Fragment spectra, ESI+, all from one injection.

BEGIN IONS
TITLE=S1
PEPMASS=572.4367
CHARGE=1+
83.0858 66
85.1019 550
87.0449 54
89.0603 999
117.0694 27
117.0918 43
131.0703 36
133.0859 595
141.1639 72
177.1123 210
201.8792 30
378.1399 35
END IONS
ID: [M+NH4]+ of C28H58O10; a weak lead is CCCCCCCCCCOCCOCCOCCOCCOCCOCCOCCOCCOCCO or something close to it. Likely class: Organooxygen compounds. (p = 0.52). Retention time: 1920 s.
Structure candidates for C28H58O10 [M+NH4]+, most likely first: 0.32 CCCCCCCCCCOCCOCCOCCOCCOCCOCCOCCOCCOCCO; 0.04 CC(C)CCCCCCCOCCOCCOCCOCCOCCOCCOCCOCCOCCO; 0.64 something else
Annotated peaks: m/z 83.0858 C6H11+; m/z 85.1019 C6H13+; m/z 87.0449 C4H7O2+; m/z 89.0603 C4H9O2+; m/z 117.0918 C6H13O2+; m/z 133.0859 C6H13O3+; m/z 141.1639 C10H21+; m/z 177.1123 C8H17O4+

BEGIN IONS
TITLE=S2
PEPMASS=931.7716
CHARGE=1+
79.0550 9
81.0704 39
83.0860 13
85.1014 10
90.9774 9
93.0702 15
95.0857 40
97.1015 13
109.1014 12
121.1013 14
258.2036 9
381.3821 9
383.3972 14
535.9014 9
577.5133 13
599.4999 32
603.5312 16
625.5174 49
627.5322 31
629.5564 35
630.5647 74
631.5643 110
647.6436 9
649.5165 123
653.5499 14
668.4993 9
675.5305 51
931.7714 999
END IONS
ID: The ion is C59H104NaO6+. Another ion of the same compound would help confirm this. Retention time: 1926 s.

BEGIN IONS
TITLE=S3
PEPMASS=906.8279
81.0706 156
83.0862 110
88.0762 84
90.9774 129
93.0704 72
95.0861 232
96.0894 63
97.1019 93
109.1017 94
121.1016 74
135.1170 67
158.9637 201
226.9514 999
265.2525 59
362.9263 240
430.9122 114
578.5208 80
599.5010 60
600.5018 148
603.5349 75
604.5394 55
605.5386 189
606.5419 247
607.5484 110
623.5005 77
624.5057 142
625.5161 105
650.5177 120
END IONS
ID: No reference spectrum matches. No confident formula. Small ions: 135.1170 C10H15+, 121.1016 C9H13+, 109.1017 C8H13+, 97.1019 C7H13+, 95.0861 C7H11+, 93.0704 C7H9+, 88.0762 C4H10NO+, 83.0862 C6H11+, 81.0706 C6H9+. Retention time: 1930 s.

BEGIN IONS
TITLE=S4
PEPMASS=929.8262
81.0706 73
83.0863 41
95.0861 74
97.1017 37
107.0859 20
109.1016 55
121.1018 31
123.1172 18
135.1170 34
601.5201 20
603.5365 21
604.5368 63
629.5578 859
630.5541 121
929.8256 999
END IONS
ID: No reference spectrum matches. No confident formula. Small ions: 109.1016 C8H13+, 95.0861 C7H11+, 81.0706 C6H9+. Retention time: 1933 s.

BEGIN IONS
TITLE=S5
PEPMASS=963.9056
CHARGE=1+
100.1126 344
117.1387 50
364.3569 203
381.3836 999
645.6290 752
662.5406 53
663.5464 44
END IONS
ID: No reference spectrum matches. No confident formula. Small ions: 117.1387 C6H17N2+, 100.1126 C6H14N+. Retention time: 1923 s.

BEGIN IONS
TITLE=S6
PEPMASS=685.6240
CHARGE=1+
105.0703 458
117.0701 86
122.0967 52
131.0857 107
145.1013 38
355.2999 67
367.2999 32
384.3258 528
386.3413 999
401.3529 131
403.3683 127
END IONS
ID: Ion formula probably C44H81N2O3+. Retention time: 1927 s.

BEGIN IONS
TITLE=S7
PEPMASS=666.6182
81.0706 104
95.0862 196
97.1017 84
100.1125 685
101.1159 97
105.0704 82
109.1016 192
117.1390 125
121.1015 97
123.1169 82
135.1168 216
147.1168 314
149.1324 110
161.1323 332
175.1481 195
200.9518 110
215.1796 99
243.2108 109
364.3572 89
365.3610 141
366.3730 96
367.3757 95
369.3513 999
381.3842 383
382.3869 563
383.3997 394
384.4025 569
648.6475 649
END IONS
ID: Ion formula probably C45H80NO2+. Retention time: 1925 s.

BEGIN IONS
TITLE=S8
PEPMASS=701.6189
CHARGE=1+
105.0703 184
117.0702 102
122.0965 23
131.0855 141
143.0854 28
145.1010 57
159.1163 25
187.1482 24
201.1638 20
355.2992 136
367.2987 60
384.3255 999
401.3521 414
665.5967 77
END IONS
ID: Ion formula probably C44H81N2O4+. Likely class: Fatty Acyls. (p = 0.67). Retention time: 1929 s.
Structure candidates for C44H80N2O4 [M+H]+, most likely first: 0.42 CCCCCCC(O)CCCCCCCCCCC(=O)NCc1cccc(CNC(=O)CCCCCCCCCCC(O)CCCCCC)c1; 0.58 something else
Annotated peaks: m/z 105.0703 C8H9+; m/z 117.0702 C9H9+; m/z 131.0855 C10H11+; m/z 145.1010 C11H13+

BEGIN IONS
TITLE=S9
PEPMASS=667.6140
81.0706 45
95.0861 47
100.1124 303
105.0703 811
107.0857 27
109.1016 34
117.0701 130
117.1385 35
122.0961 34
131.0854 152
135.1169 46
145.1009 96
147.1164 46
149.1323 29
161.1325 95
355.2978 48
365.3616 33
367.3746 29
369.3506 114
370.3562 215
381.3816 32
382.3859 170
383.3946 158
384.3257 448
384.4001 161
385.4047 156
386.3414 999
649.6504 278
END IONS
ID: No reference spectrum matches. No confident formula. Small ions: 117.0701 C9H9+, 105.0703 C8H9+, 100.1124 C6H14N+. Retention time: 1934 s.

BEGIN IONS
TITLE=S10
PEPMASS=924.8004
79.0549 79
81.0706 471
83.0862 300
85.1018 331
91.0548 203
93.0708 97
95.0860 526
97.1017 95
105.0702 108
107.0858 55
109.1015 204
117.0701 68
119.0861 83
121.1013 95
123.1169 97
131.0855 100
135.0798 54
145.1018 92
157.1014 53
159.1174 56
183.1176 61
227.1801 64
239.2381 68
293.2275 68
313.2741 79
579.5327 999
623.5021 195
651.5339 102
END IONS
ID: The ion is C59H106NO6+. Likely class: Glycerolipids. (p = 1.00). Retention time: 1924 s.
Annotated peaks: m/z 79.0549 C6H7+; m/z 81.0706 C6H9+; m/z 83.0862 C6H11+; m/z 85.1018 C6H13+; m/z 91.0548 C7H7+; m/z 93.0708 C7H9+; m/z 95.0860 C7H11+; m/z 97.1017 C7H13+; m/z 105.0702 C8H9+; m/z 107.0858 C8H11+; m/z 109.1015 C8H13+; m/z 117.0701 C9H9+; m/z 119.0861 C9H11+; m/z 121.1013 C9H13+; m/z 123.1169 C9H15+; m/z 131.0855 C10H11+; m/z 145.1018 C11H13+; m/z 157.1014 C12H13+; m/z 159.1174 C12H15+; m/z 183.1176 C14H15+; m/z 227.1801 C17H23+; m/z 239.2381 C16H31O+; m/z 293.2275 C22H29+; m/z 313.2741 C19H37O3+

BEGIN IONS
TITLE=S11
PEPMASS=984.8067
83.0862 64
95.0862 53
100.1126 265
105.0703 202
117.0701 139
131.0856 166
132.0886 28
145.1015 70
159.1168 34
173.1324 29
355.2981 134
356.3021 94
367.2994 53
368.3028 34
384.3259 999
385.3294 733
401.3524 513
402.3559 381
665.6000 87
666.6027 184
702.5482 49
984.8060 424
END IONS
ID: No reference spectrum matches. No confident formula. Small ions: 145.1015 C11H13+, 131.0856 C10H11+, 117.0701 C9H9+, 105.0703 C8H9+, 100.1126 C6H14N+, 95.0862 C7H11+, 83.0862 C6H11+. Retention time: 1931 s.

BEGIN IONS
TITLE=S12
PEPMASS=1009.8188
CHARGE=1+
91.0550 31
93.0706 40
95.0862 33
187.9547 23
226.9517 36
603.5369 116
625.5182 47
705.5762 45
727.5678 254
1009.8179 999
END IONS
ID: Ion C65H110NaO6+, likely [M+Na]+ of C65H110O6; structure open. (p = 0.72). Retention time: 1924 s.
Annotated peaks: m/z 91.0550 C7H7+; m/z 93.0706 C7H9+; m/z 95.0862 C7H11+; m/z 603.5369 C39H71O4+; m/z 625.5182 C39H70NaO4+; m/z 1009.8179 C65H110NaO6+ (precursor)

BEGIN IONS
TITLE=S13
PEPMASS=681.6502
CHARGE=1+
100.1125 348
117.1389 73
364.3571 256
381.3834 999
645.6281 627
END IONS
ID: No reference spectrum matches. No confident formula. Small ions: 117.1389 C6H17N2+, 100.1125 C6H14N+. Retention time: 1926 s.

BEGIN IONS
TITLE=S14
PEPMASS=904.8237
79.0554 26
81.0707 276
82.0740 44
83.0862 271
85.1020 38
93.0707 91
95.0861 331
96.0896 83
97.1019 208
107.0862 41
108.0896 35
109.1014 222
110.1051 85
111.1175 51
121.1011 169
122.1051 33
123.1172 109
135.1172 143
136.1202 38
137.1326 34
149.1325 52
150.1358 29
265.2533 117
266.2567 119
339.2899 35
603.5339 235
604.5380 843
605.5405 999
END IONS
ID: Ion formula probably C57H108NO6+. The selected precursor is its M+2 isotope peak. (p = 0.71). Retention time: 1923 s.

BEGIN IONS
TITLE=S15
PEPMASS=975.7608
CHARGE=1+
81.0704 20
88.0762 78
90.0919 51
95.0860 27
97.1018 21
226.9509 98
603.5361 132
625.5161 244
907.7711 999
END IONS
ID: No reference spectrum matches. No confident formula. Small ions: 90.0919 C4H12NO+, 88.0762 C4H10NO+. Retention time: 1934 s.

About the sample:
Source: Homo sapiens
Mass spectrometer: Exactive (Thermo Scientific)
Extract: chloroform/methanol
Treatment: untreated control
Material: hepatoma cells
Strain: HepG2
Project: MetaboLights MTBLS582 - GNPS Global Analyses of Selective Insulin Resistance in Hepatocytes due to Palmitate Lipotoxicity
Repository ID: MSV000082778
